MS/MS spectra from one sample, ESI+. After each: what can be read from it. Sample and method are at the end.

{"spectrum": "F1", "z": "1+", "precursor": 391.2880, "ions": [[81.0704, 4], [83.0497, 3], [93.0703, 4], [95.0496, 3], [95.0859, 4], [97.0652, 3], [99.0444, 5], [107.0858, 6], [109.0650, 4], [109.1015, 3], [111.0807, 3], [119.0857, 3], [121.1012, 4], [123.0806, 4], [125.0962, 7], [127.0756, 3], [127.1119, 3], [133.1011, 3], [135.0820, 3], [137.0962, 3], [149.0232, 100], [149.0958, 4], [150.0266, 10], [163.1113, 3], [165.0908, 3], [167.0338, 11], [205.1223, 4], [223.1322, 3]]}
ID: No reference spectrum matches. Ranked ion formulas (unconfirmed): C21H43O4S+, score 0.17. Fragments with one fitting formula: 125.0962 C8H13O+, 107.0858 C8H11+, 99.0444 C5H7O2+. RT 275 s.

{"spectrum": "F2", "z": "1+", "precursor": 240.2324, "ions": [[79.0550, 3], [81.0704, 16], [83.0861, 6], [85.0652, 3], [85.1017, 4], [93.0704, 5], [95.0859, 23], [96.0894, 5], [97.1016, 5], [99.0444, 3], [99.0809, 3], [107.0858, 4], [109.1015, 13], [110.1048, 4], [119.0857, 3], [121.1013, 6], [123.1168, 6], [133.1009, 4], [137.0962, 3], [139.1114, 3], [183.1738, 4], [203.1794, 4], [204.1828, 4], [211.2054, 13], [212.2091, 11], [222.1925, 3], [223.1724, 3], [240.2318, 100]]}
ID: Best ion formula, uncertain: C15H30NO+. RT 277 s.
Fragment ions: 79.0550 = C6H7+ (loss of C9H23NO); 81.0704 = C6H9+ (loss of C9H21NO); 83.0861 = C6H11+ (loss of C9H19NO); 85.0652 = C5H9O+ (loss of C10H21N); 85.1017 = C6H13+ (loss of C9H17NO); 93.0704 = C7H9+ (loss of C8H21NO); 95.0859 = C7H11+ (loss of C8H19NO); 97.1016 = C7H13+ (loss of C8H17NO); 99.0809 = C6H11O+ (loss of C9H19N); 107.0858 = C8H11+ (loss of C7H19NO); 109.1015 = C8H13+ (loss of C7H17NO); 119.0857 = C9H11+ (loss of C6H19NO); 121.1013 = C9H13+ (loss of C6H17NO); 123.1168 = C9H15+ (loss of C6H15NO); 139.1114 = C9H15O+ (loss of C6H15N); 183.1738 = C12H23O+ (loss of C3H7N); 211.2054 = C14H27O+ (loss of CH3N); 240.2318 = C15H30NO+ (precursor)

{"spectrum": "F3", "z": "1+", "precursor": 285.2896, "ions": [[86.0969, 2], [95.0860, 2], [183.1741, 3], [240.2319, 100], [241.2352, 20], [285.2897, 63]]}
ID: Likely N-[3-(Dimethylamino)propyl]dodecanamide, CCCCCCCCCCCC(=O)NCCCN(C)C or a close isomer (C17H36N2O, [M+H]+). Class: Fatty Acyls. RT 276 s.
Candidates for C17H36N2O [M+H]+, with the chance of each: N-[3-(Dimethylamino)propyl]dodecanamide, CCCCCCCCCCCC(=O)NCCCN(C)C, p=0.90; other, p=0.10
Fragment ions: 240.2319 = C15H30NO+ (loss of C2H7N); 285.2897 = C17H37N2O+ (precursor)

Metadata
Source given for the study: drinking fountain
Instrument: Q Exactive
Preparation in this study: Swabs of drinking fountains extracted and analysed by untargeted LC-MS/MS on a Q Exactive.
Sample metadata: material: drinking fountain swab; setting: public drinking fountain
Project: Wide MS Course Human Habitat Group 5
